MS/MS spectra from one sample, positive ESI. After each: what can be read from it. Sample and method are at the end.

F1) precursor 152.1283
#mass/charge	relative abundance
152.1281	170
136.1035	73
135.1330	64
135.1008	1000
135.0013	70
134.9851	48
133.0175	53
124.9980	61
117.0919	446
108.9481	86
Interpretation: Likely formula C6H14O3 ([M+NH4]+, ion C6H18NO3+). Likely class: Organooxygen compounds. Observed at 0.8 min.
Chance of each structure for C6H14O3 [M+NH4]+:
1,1'-oxydi-2-propanol, CC(O)COCC(C)O (0.17)
poly(propylene glycol) macromolecule, CC(O)COC(C)CO (0.12)
3-(3-hydroxypropoxy)propan-1-ol, OCCCOCCCO (0.07)
other (0.64)
Peak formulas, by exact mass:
117.0919: C6H13O2+ (loss of H2O + NH3)
135.1008: C6H15O3+ (loss of NH3)
152.1281: C6H18NO3+ (precursor)

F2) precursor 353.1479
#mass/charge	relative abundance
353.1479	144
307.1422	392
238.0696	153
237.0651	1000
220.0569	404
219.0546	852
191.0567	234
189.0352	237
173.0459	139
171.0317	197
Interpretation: Best ion formula, uncertain: C20H21N2O4+. Observed at 0.8 min.
Peak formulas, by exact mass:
237.0651: C14H9N2O2+
307.1422: C19H19N2O2+ (loss of CH2O2)
353.1479: C20H21N2O4+ (precursor)

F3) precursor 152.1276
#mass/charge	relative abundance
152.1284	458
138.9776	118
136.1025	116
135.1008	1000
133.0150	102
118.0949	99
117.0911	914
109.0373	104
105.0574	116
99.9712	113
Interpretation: Likely formula C6H14O3 ([M+NH4]+, ion C6H18NO3+). This scan alone may not settle the call. Observed at 0.8 min.
Chance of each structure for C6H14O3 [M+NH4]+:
1,1'-oxydi-2-propanol, CC(O)COCC(C)O (0.12)
2-(2-Ethoxyethoxy)ethanol, CCOCCOCCO (0.09)
other (0.79)
Peak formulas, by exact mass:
117.0911: C6H13O2+ (loss of H2O + NH3)
135.1008: C6H15O3+ (loss of NH3)
152.1284: C6H18NO3+ (precursor)

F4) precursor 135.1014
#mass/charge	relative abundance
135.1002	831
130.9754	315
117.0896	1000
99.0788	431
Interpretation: Likely formula C6H14O3 ([M+H]+, ion C6H15O3+). This scan alone may not settle the call. Observed at 0.8 min.
Chance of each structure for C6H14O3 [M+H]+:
3-(hydroxymethyl)pentane-2,4-diol, CC(O)C(CO)C(C)O (0.07)
3-methylpentane-1,2,4-triol, CC(O)C(C)C(O)CO (0.04)
3-methylpentane-1,3,4-triol, CC(O)C(C)(O)CCO (0.04)
other (0.85)
Peak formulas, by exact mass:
117.0896: C6H13O2+ (loss of H2O)
135.1002: C6H15O3+ (precursor)

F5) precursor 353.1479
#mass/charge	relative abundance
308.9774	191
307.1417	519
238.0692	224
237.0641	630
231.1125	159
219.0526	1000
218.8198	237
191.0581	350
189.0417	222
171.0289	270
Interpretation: Best ion formula, uncertain: C20H21N2O4+. Observed at 0.8 min.
Peak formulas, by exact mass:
231.1125: C13H15N2O2+
237.0641: C14H9N2O2+
307.1417: C19H19N2O2+ (loss of CH2O2)

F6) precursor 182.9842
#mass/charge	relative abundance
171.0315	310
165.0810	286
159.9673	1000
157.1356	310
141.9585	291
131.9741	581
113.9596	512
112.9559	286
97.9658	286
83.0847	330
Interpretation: Reads as inorganic or metal-containing ion. This scan alone may not settle the call. Observed at 0.8 min.

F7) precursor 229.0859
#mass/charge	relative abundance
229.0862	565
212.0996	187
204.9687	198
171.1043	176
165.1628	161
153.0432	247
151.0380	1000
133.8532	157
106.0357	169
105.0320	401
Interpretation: Likely formula C14H12O3 ([M+H]+, ion C14H13O3+). Observed at 0.8 min.

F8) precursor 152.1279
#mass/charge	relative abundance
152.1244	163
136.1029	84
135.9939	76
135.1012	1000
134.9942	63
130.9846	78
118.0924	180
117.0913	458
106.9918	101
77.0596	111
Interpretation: Likely formula C6H14O3 ([M+NH4]+, ion C6H18NO3+). Likely class: Organooxygen compounds. Observed at 0.8 min.
Chance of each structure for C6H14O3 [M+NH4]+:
1,1'-oxydi-2-propanol, CC(O)COCC(C)O (0.17)
poly(propylene glycol) macromolecule, CC(O)COC(C)CO (0.12)
3-(3-hydroxypropoxy)propan-1-ol, OCCCOCCCO (0.07)
other (0.64)
Peak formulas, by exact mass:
77.0596: C3H9O2+ (loss of C3H9NO)
117.0913: C6H13O2+ (loss of H2O + NH3)
135.1012: C6H15O3+ (loss of NH3)

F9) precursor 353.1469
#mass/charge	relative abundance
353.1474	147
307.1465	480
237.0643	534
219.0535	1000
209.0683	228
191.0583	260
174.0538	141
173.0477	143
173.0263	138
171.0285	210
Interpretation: Best ion formula, uncertain: C20H21N2O4+. Observed at 0.8 min.
Peak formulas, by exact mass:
174.0538: C10H8NO2+
237.0643: C14H9N2O2+
307.1465: C19H19N2O2+ (loss of CH2O2)
353.1474: C20H21N2O4+ (precursor)

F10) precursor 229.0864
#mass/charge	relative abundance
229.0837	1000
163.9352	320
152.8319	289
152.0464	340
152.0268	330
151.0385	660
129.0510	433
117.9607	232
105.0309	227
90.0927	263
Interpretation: Likely formula C14H12O3 ([M+H]+, ion C14H13O3+). Observed at 0.9 min.

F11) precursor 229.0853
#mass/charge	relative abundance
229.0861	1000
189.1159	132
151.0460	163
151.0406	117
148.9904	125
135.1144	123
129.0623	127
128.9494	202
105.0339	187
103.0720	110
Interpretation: Composition C14H13O3+; not identified further. This scan alone may not settle the call. Much of the strong signal is not assigned to this ion. Observed at 0.9 min.

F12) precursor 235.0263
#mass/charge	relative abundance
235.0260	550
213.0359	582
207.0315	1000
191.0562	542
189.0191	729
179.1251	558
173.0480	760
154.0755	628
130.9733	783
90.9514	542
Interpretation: Losses from the precursor: CO to 207.0315, CH2O2 to 189.0191. Observed at 0.9 min.

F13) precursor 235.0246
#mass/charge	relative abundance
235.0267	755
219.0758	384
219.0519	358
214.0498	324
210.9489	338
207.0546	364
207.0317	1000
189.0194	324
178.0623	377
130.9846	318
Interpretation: Losses from the precursor: CH2O2 to 189.0194. Observed at 0.9 min.

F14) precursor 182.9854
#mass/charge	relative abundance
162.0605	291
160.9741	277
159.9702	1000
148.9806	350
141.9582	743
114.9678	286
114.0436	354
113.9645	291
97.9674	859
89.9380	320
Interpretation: Reads as inorganic or metal-containing ion. This scan alone may not settle the call. Observed at 0.9 min.

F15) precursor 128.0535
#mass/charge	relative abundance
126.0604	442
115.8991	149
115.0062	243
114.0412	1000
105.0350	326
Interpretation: Best ion formula, uncertain: C6H10NS+. This scan alone may not settle the call. Much of the strong signal is not assigned to this ion. Observed at 1.0 min.

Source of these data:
Study organism: Homo sapiens
Instrument: maXis
Method: UPLC-Q-TOF maXis positive mode
Material: personal beauty product
Dataset: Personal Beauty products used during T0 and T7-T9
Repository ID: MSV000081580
